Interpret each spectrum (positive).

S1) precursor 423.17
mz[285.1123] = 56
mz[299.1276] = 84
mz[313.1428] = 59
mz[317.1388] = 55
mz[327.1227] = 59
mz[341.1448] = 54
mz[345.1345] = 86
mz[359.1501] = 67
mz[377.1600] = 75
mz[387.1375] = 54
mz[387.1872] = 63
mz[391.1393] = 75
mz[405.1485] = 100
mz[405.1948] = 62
Reads as calcium adduct ion (CaC17H34NO6Cl+). It comes off at 355 s.

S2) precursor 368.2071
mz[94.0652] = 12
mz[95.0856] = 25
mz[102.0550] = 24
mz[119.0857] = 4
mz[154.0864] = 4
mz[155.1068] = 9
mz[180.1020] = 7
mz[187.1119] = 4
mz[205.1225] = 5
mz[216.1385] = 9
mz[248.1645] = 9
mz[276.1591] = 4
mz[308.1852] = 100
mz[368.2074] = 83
Fragments with one fitting formula: 155.1068 C9H15O2+, 102.0550 C4H8NO2+, 95.0856 C7H11+, 94.0652 C6H8N+. Formula: undetermined. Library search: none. It comes off at 344 s.

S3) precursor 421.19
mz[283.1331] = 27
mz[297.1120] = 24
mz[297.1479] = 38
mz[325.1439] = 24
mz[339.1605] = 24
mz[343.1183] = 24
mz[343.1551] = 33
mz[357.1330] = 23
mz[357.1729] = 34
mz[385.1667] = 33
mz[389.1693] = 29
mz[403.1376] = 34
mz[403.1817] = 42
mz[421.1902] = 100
Reads as calcium adduct ion (CaC18H36NO5Cl+). It comes off at 359 s.

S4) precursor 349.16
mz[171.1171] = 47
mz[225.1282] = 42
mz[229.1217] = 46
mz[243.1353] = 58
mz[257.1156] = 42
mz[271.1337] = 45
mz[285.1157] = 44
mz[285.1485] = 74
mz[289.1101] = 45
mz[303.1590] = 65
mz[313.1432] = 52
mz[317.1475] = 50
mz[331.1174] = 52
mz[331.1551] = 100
Fragments with one fitting formula: 171.1171 C13H15+. Formula: undetermined. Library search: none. It comes off at 334 s.

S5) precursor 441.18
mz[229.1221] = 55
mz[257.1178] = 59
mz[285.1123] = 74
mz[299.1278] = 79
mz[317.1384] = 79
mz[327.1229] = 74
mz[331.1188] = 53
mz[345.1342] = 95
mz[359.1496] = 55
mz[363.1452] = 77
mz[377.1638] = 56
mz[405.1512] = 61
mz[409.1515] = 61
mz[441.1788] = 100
Reads as calcium adduct ion (CaC17H36NO7Cl+). It comes off at 330 s.

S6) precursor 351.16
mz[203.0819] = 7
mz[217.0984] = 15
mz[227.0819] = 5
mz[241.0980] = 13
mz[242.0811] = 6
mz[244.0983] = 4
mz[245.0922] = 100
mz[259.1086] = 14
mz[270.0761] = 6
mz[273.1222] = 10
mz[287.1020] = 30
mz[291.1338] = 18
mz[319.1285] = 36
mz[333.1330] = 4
Reads as metal adduct ion. It comes off at 363 s.

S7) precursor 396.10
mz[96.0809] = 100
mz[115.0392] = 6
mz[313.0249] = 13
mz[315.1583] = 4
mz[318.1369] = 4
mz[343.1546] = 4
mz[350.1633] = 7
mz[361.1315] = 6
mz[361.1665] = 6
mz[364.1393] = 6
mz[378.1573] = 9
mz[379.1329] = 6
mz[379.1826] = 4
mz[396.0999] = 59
Fragments with one fitting formula: 115.0392 C5H7O3+, 96.0809 C6H10N+. Formula: undetermined. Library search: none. It comes off at 335 s.

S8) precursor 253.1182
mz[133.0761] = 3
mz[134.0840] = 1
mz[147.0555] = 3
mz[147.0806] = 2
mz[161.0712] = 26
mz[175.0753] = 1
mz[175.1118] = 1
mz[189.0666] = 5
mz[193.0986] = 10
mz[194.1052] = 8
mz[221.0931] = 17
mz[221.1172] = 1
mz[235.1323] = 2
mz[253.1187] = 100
Fragments with one fitting formula: 133.0761 C8H9N2+. Formula: undetermined. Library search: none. It comes off at 337 s.

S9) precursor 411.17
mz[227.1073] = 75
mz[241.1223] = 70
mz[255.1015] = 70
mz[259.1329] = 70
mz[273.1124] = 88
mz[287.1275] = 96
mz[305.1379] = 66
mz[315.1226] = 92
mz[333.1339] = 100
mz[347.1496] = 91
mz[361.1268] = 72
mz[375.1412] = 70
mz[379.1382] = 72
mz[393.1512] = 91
Reads as calcium adduct ion (CaC16H34NO6Cl+). It comes off at 346 s.

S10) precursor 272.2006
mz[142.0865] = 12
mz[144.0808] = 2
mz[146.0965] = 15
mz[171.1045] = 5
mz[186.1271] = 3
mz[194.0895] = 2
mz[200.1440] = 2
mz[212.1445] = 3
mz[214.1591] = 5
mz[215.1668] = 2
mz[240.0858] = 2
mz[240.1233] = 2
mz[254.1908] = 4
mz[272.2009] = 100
Fragments with one fitting formula: 146.0965 C10H12N+, 144.0808 C10H10N+. Formula: undetermined. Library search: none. It comes off at 340 s.

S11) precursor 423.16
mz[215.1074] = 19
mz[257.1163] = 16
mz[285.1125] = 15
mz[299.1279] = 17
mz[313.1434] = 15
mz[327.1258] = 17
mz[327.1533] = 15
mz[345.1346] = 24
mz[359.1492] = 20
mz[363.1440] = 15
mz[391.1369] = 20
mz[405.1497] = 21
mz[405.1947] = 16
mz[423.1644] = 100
Reads as calcium adduct ion (CaC16H33NO7S+). This scan alone may not settle the call. It comes off at 361 s.

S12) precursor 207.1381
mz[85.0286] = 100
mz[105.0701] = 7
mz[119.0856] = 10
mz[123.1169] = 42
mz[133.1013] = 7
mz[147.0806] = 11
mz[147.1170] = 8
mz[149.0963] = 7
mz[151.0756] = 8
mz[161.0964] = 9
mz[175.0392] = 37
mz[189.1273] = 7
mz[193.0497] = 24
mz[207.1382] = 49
Fragments with one fitting formula: 149.0963 C10H13O+, 147.1170 C11H15+, 133.1013 C10H13+, 123.1169 C9H15+, 119.0856 C9H11+, 105.0701 C8H9+, 85.0286 C4H5O2+. Formula: undetermined. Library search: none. It comes off at 353 s.

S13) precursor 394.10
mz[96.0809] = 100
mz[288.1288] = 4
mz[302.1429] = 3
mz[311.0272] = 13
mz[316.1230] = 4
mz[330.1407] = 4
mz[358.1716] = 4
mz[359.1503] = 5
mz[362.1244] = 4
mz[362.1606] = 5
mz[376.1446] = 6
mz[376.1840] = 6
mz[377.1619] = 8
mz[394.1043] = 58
Fragments with one fitting formula: 96.0809 C6H10N+. Formula: undetermined. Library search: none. It comes off at 335 s.

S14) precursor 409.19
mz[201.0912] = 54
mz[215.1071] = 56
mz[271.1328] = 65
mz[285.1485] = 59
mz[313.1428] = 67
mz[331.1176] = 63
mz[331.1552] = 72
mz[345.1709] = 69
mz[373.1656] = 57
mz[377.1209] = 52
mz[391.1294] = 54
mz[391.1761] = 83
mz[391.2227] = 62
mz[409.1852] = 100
Reads as calcium adduct ion (CaC17H36NO5Cl+). It comes off at 364 s.

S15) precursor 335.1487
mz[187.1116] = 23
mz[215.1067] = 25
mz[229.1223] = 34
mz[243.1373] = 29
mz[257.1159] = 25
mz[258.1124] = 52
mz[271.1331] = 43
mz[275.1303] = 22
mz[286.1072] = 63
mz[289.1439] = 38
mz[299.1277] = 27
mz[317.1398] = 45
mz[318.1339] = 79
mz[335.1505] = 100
Formula: undetermined. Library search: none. It comes off at 328 s.

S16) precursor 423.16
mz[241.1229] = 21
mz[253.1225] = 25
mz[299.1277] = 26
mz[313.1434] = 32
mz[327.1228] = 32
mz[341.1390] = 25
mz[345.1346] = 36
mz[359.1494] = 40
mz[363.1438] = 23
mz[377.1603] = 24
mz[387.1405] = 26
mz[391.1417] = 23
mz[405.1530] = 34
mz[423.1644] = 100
Reads as metal adduct ion. It comes off at 328 s.

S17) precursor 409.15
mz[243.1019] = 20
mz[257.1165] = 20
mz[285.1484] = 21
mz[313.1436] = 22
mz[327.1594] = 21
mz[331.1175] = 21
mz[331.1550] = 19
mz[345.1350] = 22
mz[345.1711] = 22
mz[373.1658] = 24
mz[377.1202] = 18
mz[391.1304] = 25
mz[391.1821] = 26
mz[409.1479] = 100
Reads as metal adduct ion. It comes off at 354 s.

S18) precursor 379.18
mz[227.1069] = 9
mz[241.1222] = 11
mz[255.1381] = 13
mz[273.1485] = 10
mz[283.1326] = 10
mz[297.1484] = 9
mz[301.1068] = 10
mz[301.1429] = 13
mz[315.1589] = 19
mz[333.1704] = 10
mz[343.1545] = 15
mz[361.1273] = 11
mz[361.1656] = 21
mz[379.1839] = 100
Reads as calcium adduct ion (CaC16H34NO4Cl+). It comes off at 364 s.

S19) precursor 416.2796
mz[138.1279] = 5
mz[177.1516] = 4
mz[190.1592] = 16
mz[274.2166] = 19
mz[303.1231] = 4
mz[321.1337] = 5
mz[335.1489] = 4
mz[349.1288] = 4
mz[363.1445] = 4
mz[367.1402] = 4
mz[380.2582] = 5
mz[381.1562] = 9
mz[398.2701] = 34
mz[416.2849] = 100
Fragments with one fitting formula: 138.1279 C9H16N+. Formula: undetermined. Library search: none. It comes off at 325 s.

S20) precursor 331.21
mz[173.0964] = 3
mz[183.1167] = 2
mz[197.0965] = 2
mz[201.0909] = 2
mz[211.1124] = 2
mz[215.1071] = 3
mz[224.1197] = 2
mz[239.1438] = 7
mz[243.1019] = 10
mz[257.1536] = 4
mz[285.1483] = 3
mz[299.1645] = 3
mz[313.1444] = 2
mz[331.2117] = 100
Formula: undetermined. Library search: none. It comes off at 327 s.

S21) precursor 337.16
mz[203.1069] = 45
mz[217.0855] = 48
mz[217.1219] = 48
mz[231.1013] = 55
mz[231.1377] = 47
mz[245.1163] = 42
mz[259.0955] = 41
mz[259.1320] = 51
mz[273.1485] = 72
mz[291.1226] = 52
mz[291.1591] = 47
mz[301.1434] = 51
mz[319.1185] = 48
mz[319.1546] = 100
Reads as calcium adduct ion (CaC13H31NO4S+). It comes off at 333 s.

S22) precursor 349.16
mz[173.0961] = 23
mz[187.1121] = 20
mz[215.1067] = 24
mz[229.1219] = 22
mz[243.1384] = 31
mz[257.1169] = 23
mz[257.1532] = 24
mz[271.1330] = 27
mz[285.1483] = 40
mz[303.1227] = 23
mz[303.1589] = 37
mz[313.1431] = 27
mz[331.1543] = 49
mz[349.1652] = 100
Formula: undetermined. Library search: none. It comes off at 360 s.

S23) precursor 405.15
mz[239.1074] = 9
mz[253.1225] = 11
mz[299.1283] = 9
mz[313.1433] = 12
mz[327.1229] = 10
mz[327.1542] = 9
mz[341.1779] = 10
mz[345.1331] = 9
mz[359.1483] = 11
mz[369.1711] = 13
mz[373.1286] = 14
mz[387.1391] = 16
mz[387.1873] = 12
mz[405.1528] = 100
Reads as calcium adduct ion (CaC15H29N2O8+). It comes off at 362 s.

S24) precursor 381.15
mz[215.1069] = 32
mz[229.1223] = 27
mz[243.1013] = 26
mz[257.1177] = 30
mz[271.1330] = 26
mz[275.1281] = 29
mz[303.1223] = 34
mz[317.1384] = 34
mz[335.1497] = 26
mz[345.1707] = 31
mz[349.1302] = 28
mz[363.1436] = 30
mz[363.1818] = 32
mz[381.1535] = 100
Reads as calcium adduct ion (CaC14H31NO6S+). It comes off at 366 s.

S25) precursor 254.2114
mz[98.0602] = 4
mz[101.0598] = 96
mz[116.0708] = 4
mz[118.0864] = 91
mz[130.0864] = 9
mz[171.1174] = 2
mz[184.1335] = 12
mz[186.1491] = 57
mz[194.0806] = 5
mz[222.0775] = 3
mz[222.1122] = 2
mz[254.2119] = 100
Fragments with one fitting formula: 130.0864 C6H12NO2+, 118.0864 C5H12NO2+, 101.0598 C5H9O2+. Formula: undetermined. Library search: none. It comes off at 347 s.

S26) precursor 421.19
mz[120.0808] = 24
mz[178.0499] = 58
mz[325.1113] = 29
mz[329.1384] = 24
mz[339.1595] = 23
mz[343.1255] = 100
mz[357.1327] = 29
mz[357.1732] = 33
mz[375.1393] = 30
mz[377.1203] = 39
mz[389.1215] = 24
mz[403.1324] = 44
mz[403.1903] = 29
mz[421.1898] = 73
Fragments with one fitting formula: 120.0808 C8H10N+. Often a marker: 120.0808 (phenylalanine immonium); isomers are possible. Formula: undetermined. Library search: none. It comes off at 330 s.

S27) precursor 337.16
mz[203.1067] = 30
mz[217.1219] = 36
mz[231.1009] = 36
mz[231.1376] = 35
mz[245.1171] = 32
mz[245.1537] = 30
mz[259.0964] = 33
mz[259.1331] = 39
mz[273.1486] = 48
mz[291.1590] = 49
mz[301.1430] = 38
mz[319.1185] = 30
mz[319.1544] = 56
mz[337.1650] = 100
Reads as calcium adduct ion (CaC13H31NO4S+). It comes off at 357 s.

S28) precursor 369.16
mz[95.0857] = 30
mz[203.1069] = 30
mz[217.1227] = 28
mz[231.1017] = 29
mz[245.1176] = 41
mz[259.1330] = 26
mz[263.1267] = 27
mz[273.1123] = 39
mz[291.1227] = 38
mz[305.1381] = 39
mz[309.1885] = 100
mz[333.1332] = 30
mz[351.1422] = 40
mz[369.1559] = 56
Fragments with one fitting formula: 95.0857 C7H11+. Formula: undetermined. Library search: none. It comes off at 343 s.

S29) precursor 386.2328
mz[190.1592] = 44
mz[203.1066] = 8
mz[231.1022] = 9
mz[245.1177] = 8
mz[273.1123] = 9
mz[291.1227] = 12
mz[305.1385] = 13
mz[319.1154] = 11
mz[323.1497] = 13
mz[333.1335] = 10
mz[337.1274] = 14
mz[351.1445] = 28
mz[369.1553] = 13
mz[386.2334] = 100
Formula: undetermined. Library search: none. It comes off at 345 s.

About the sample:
Source given for the study: environmental samples
Instrument: Q Exactive
Preparation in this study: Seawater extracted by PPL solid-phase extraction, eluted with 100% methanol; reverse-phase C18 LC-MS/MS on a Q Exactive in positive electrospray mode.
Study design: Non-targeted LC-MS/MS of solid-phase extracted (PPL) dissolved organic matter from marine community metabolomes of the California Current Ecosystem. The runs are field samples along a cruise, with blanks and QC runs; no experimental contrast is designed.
Sample: material: seawater dissolved organic matter; latitude and longitude as deposited: 34.85 N, 121.43 W; method: C18 reverse phase, positive ESI, Q Exactive; extract: PPL solid-phase extraction, methanol elution
Dataset: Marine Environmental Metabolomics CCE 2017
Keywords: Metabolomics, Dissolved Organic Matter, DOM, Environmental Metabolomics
